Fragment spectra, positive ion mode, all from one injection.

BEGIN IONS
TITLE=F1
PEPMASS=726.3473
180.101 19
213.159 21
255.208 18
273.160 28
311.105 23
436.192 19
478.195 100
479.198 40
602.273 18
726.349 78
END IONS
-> No formula scored well. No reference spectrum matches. Retention 5.7 min.

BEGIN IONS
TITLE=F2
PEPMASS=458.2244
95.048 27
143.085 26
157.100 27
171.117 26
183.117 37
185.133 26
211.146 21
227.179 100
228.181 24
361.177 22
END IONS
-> Low-mass fragments fit 143.085 C11H11+. No formula scored well. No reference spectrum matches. Retention 5.7 min.

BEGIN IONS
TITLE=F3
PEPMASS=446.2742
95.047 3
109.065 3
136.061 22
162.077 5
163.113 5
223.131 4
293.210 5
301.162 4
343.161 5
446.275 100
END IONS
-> Low-mass fragments fit 163.113 C11H15O+, 109.065 C7H9O+. No formula scored well. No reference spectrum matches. Retention 5.7 min.

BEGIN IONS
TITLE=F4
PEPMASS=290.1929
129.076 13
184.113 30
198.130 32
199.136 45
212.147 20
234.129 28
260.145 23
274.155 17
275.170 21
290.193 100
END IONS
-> Tentative composition C21H24N+. Retention 5.8 min.

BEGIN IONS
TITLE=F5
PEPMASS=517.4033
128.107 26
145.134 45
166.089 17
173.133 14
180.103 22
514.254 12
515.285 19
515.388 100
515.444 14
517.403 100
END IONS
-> Tentative composition C31H53N2O4+. Retention 5.8 min.

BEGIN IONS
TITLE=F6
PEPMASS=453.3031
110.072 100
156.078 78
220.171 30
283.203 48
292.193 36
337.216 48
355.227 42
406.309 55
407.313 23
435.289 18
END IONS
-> No formula scored well. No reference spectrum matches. Retention 5.8 min.

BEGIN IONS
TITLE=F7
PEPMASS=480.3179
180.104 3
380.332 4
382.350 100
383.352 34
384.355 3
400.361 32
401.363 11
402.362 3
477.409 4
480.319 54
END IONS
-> Ion C27H46NO4S+, likely [M+H]+ of C27H45NO4S; structure open. (p = 0.76). Retention 5.8 min.
Peak assignments: 382.350: C27H44N+ (loss of H2O4S); 400.361: C27H46NO+ (loss of SO3); 480.319: precursor

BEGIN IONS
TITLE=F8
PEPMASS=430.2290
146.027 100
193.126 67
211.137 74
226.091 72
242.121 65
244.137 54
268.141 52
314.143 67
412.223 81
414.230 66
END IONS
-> No formula scored well. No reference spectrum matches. Retention 5.9 min.

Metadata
The study covers: Homo sapiens, Rattus norvegicus
Acquired on: maXis
Preparation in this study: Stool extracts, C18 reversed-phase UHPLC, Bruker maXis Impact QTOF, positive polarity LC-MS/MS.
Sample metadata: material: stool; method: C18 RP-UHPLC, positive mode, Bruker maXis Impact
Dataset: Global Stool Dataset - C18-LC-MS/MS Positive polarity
